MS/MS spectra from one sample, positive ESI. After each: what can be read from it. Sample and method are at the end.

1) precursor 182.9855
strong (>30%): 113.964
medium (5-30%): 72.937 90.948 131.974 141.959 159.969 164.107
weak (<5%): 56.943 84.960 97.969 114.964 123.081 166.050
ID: Likely inorganic or metal-containing ion. Estimated probability 0.80. RT = 138 s

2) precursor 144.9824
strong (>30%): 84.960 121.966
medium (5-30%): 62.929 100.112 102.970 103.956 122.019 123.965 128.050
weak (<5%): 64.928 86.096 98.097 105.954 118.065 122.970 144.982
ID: Likely inorganic or metal-containing ion. Estimated probability 0.80. RT = 147 s

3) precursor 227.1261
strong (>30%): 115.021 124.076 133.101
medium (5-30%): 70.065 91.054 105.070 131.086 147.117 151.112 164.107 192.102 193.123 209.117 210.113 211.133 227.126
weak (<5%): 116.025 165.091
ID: Fragments with one fitting formula: 151.112 C10H15O+, 147.117 C11H15+, 133.101 C10H13+, 105.070 C8H9+, 91.054 C7H7+, 70.065 C4H8N+. Formula: undetermined. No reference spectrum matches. RT = 147 s

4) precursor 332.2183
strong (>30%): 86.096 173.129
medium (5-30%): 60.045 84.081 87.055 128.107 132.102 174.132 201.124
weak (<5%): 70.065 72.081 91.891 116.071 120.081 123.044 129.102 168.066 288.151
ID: Tentatively Ser-Ile-Leu, CCC(C)C(NC(=O)C(N)CO)C(=O)NC(CC(C)C)C(=O)O or a related isomer (C15H29N3O5, [M+H]+). Likely class: Carboxylic acids and derivatives. Estimated probability 0.51. RT = 154 s.
Structure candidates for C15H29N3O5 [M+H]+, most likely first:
  Ser-Ile-Ile, CCC(C)C(NC(=O)C(NC(=O)C(N)CO)C(C)CC)C(=O)O, p=0.16
  Ser-Ile-Leu, CCC(C)C(NC(=O)C(N)CO)C(=O)NC(CC(C)C)C(=O)O, p=0.10
  Ser-Leu-Leu, CC(C)CC(NC(=O)C(CC(C)C)NC(=O)C(N)CO)C(=O)O, p=0.04
  Ser-Leu-Ile, CCC(C)C(NC(=O)C(CC(C)C)NC(=O)C(N)CO)C(=O)O, p=0.04
  none of these, p=0.66
Peak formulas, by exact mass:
  60.045 C2H6NO+
  84.081 C5H10N+
  86.096 C5H12N+
  87.055 C3H7N2O+
  128.107 C7H14NO+
  132.102 C6H14NO2+
  173.129 C8H17N2O2+ loss of C7H13NO3
  201.124 C9H17N2O3+ loss of C6H13NO2

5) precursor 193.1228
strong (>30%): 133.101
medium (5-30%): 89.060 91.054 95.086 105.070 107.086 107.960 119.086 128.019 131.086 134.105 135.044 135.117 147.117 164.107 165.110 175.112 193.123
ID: Likely formula C12H16O2 ([M+H]+, ion C12H17O2+). Estimated probability 0.80. RT = 159 s.
Peak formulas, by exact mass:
  91.054 C7H7+ loss of C5H10O2
  95.086 C7H11+ loss of C5H6O2
  105.070 C8H9+ loss of C4H8O2
  107.086 C8H11+ loss of C4H6O2
  119.086 C9H11+ loss of C3H6O2
  131.086 C10H11+ loss of C2H6O2
  133.101 C10H13+ loss of C2H4O2
  135.044 C8H7O2+ loss of C4H10
  135.117 C10H15+ loss of C2H2O2
  147.117 C11H15+ loss of CH2O2
  175.112 C12H15O+ loss of H2O
  193.123 C12H17O2+ precursor

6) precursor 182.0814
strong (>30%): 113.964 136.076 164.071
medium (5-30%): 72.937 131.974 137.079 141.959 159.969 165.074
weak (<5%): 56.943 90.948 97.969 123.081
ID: Tentative composition C9H12NO3+. Estimated probability 0.68. RT = 162 s.
Peak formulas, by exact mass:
  136.076 C8H10NO+ loss of CH2O2
  164.071 C9H10NO2+ loss of H2O

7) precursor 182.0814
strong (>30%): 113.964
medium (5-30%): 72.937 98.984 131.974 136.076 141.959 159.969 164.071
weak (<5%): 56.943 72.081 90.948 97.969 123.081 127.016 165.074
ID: Tentative composition C9H12NO3+. Some main peaks are unassigned, so the spectrum may be mixed. RT = 188 s

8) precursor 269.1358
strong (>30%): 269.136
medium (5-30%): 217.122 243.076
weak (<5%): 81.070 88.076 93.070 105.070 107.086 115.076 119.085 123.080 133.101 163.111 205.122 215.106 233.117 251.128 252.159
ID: Ion formula C12H22NaO5+; adduct and structure open. Another ion of the same compound would help confirm this. RT = 193 s

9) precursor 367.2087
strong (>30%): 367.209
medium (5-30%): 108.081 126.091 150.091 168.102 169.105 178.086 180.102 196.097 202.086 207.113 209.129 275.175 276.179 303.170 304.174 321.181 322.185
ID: Fragments with one fitting formula: 150.091 C9H12NO+, 126.091 C7H12NO+, 108.081 C7H10N+. Formula: undetermined. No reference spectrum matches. RT = 198 s

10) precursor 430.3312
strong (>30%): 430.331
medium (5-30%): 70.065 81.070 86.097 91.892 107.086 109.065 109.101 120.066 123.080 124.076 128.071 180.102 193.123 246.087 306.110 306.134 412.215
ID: Tentative composition C27H44NO3+. Estimated probability 0.81. RT = 201 s.
Peak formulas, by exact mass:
  70.065 C4H8N+
  81.070 C6H9+
  86.097 C5H12N+
  107.086 C8H11+
  109.065 C7H9O+
  109.101 C8H13+
  120.066 C4H10NO3+
  123.080 C8H11O+
  124.076 C7H10NO+
  128.071 C6H10NO2+
  180.102 C10H14NO2+
  193.123 C12H17O2+
  430.331 C27H44NO3+ precursor

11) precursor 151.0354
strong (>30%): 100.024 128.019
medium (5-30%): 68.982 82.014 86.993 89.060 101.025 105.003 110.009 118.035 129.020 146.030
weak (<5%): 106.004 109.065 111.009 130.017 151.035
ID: Reads as magnesium adduct ion (MgC5H7N2O2+). Estimated probability 0.79. RT = 207 s

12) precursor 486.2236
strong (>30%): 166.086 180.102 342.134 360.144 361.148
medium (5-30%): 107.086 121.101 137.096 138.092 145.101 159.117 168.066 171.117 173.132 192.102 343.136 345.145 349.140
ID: Fragments with one fitting formula: 173.132 C13H17+, 171.117 C13H15+, 168.066 C8H10NO3+, 166.086 C9H12NO2+, 159.117 C12H15+, 145.101 C11H13+, 138.092 C8H12NO+, 137.096 C9H13O+, 121.101 C9H13+, 107.086 C8H11+. Formula: undetermined. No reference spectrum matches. RT = 208 s

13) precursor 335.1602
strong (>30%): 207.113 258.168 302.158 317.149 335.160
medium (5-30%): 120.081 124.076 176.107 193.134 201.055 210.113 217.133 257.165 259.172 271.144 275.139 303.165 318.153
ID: Likely formula C17H22N2O5 ([M+H]+, ion C17H23N2O5+). A better scan would help confirm this. Estimated probability 0.86. RT = 208 s.
Peak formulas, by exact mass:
  120.081 C8H10N+
  124.076 C7H10NO+
  176.107 C11H14NO+ loss of C6H9NO4
  193.134 C11H17N2O+ loss of C6H6O4
  201.055 C12H9O3+ loss of C5H14N2O2
  207.113 C11H15N2O2+ loss of C6H8O3
  210.113 C11H16NO3+ loss of C6H7NO2
  217.133 C13H17N2O+ loss of C4H6O4
  257.165 C16H21N2O+ loss of CH2O4
  271.144 C16H19N2O2+ loss of CH2O2 + H2O
  275.139 C15H19N2O3+ loss of C2H4O2
  317.149 C17H21N2O4+ loss of H2O
  335.160 C17H23N2O5+ precursor

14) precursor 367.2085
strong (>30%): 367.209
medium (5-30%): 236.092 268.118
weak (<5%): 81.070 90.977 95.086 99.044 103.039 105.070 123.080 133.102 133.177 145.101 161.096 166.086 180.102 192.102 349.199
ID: Tentative composition C18H32NaO6+. A better scan would help confirm this. Estimated probability 0.68. RT = 210 s.
Peak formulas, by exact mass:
  81.070 C6H9+
  95.086 C7H11+
  99.044 C5H7O2+
  103.039 C4H7O3+
  105.070 C8H9+
  123.080 C8H11O+
  133.102 C10H13+
  145.101 C11H13+
  161.096 C11H13O+
  349.199 C18H30NaO5+ loss of H2O
  367.209 C18H32NaO6+ precursor

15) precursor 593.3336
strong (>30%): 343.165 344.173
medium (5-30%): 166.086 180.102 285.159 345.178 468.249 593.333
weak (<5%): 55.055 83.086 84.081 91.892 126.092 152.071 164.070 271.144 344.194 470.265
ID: Likely formula C33H44N4O6 ([M+H]+, ion C33H45N4O6+). Likely class: Tetrapyrroles and derivatives. Estimated probability 0.72. RT = 213 s.
Structure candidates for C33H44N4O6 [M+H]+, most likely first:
  CCC1=C(C)C(Cc2[nH]c(C=C3N=C(CC4NC(=O)C(C)C4CC)C(C)=C3CCC(=O)O)c(CCC(=O)O)c2C)NC1=O (in silico), p=0.16
  none of these, p=0.84
Peak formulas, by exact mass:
  126.092 C7H12NO+
  166.086 C9H12NO2+
  180.102 C10H14NO2+
  285.159 C17H21N2O2+
  343.165 C19H23N2O4+
  344.173 C19H24N2O4+•
  468.249 C26H34N3O5+ loss of C7H11NO
  593.333 C33H45N4O6+ precursor

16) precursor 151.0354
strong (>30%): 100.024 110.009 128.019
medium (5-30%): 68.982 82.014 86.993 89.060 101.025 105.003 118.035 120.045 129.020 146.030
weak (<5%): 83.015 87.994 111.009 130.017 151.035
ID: Reads as magnesium adduct ion (MgC5H7N2O2+). Estimated probability 0.79. RT = 218 s

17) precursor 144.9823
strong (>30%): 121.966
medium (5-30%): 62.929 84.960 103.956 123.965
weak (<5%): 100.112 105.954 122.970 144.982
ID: Likely inorganic or metal-containing ion. Estimated probability 0.80. RT = 222 s

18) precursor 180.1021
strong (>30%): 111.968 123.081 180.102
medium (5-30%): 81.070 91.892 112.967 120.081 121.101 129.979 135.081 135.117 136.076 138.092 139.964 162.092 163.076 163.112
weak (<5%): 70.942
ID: Ion formula C10H14NO2+; adduct and structure open. May be an in-source fragment. Estimated probability 1.00. RT = 225 s.
Peak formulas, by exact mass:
  81.070 C6H9+ loss of C4H5NO2
  120.081 C8H10N+ loss of C2H4O2
  121.101 C9H13+ loss of CHNO2
  123.081 C8H11O+ loss of C2H3NO
  135.081 C9H11O+ loss of CH3NO
  136.076 C8H10NO+ loss of C2H4O
  138.092 C8H12NO+ loss of C2H2O
  162.092 C10H12NO+ loss of H2O
  163.076 C10H11O2+ loss of NH3
  180.102 C10H14NO2+ precursor

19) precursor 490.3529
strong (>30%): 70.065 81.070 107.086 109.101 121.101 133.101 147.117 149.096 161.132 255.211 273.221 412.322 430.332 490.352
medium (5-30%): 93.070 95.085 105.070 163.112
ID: Ion formula C29H48NO5+; adduct and structure open. Likely class: Steroids and steroid derivatives. A better scan would help confirm this. Estimated probability 0.91. RT = 226 s.
Peak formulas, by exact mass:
  70.065 C4H8N+
  81.070 C6H9+
  93.070 C7H9+
  95.085 C7H11+
  105.070 C8H9+
  107.086 C8H11+
  109.101 C8H13+
  121.101 C9H13+
  133.101 C10H13+
  147.117 C11H15+
  149.096 C10H13O+
  161.132 C12H17+
  163.112 C11H15O+
  255.211 C19H27+
  273.221 C19H29O+
  412.322 C27H42NO2+ loss of C2H6O3
  430.332 C27H44NO3+ loss of C2H4O2
  490.352 C29H48NO5+ precursor

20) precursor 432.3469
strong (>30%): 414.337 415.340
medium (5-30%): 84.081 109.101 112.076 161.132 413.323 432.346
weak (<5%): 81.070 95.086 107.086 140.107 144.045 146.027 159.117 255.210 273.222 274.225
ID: Tentatively CC1CNC2C(C)C3C(CC4C5CCC6CC(O)CCC6(C)C5CCC43C)OC2(O)C1 or a related isomer (C27H45NO3, [M+H]+). Likely class: Steroids and steroid derivatives. Estimated probability 0.51. RT = 231 s.
Structure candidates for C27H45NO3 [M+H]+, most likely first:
  CC1CNC2C(C)C3C(CC4C5CCC6CC(O)CCC6(C)C5CCC43C)OC2(O)C1, p=0.35
  CC1CNC2(CC1O)OC1CC3C4CCC5CC(O)CCC5(C)C4CCC3(C)C1C2C, p=0.06
  Peimine, CC1CCC2N(C1)CC1C3CC4C(CC(O)C5CC(O)CCC54C)C3CCC1C2(C)O, p=0.03
  none of these, p=0.56
Peak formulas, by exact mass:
  84.081 C5H10N+
  109.101 C8H13+
  112.076 C6H10NO+
  161.132 C12H17+
  273.222 C19H29O+ loss of C8H17NO2
  414.337 C27H44NO2+ loss of H2O
  432.346 C27H46NO3+ precursor

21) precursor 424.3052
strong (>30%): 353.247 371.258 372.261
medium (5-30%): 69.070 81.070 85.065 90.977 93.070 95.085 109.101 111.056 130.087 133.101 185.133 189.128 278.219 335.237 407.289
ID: Likely formula C24H38O5 ([M+NH4]+, ion C24H42NO5+). Estimated probability 0.86. RT = 232 s.
Structure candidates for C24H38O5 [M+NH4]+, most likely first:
  3-alpha-7-beta-12-keto, CC(CCC(=O)O)C1CCC2C3C(O)CC4CC(O)CCC4(C)C3CC(=O)C12C, p=0.33
  CC(CCC(=O)O)C1CCC2C3C(O)C(=O)C4CC(O)CCC4(C)C3CCC12C, p=0.05
  CC(CCC(=O)O)C1CCC2C3CCC4CC(O)CC(=O)C4(C)C3CC(O)C12C, p=0.05
  CC(CCC(=O)O)C1CCC2C3CCC4CC(O)CCC4(C)C3CC(=O)OC12C, p=0.05
  CC(CCC(=O)O)C1CCC2C3C(O)CC4CC(O)CCC4(C)C3C(=O)CC12C, p=0.04
  none of these, p=0.48
Peak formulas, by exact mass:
  69.070 C5H9+
  81.070 C6H9+
  85.065 C5H9O+
  93.070 C7H9+
  95.085 C7H11+
  109.101 C8H13+
  133.101 C10H13+
  185.133 C14H17+
  189.128 C13H17O+
  335.237 C24H31O+ loss of H11NO4
  353.247 C24H33O2+ loss of H9NO3
  371.258 C24H35O3+ loss of 2 H2O + NH3

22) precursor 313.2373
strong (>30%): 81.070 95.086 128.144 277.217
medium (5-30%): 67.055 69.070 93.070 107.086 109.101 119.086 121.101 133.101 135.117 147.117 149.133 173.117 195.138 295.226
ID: Likely formula C18H32O4 ([M+H]+, ion C18H33O4+). Estimated probability 0.76. RT = 232 s.
Peak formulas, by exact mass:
  67.055 C5H7+
  69.070 C5H9+
  81.070 C6H9+
  93.070 C7H9+
  95.086 C7H11+
  107.086 C8H11+
  109.101 C8H13+
  119.086 C9H11+ loss of C9H22O4
  121.101 C9H13+ loss of C9H20O4
  133.101 C10H13+ loss of C8H20O4
  135.117 C10H15+ loss of C8H18O4
  147.117 C11H15+ loss of C7H18O4
  149.133 C11H17+ loss of C7H16O4
  173.117 C9H17O3+ loss of C9H16O
  195.138 C12H19O2+ loss of C6H14O2
  277.217 C18H29O2+ loss of 2 H2O
  295.226 C18H31O3+ loss of H2O

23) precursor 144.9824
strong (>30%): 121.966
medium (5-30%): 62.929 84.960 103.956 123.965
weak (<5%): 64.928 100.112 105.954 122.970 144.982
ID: Likely inorganic or metal-containing ion. Estimated probability 0.80. RT = 233 s

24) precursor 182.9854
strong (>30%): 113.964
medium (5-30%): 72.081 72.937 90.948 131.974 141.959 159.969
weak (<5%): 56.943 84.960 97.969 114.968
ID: Likely inorganic or metal-containing ion. Estimated probability 0.80. RT = 238 s

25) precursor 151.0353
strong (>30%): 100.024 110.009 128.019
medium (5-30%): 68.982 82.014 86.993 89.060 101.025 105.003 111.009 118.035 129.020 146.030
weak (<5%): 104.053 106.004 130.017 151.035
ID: Reads as magnesium adduct ion (MgC5H7N2O2+). Estimated probability 0.79. RT = 240 s

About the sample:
Organism: Homo sapiens
Acquired on: Q Exactive
Study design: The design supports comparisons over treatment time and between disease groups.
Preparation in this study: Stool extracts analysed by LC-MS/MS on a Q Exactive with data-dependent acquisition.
Time: week 2
Clinical group: Crohn's disease
Material: feces
Project: Untargeted Metabolomics Samples UCSD
MassIVE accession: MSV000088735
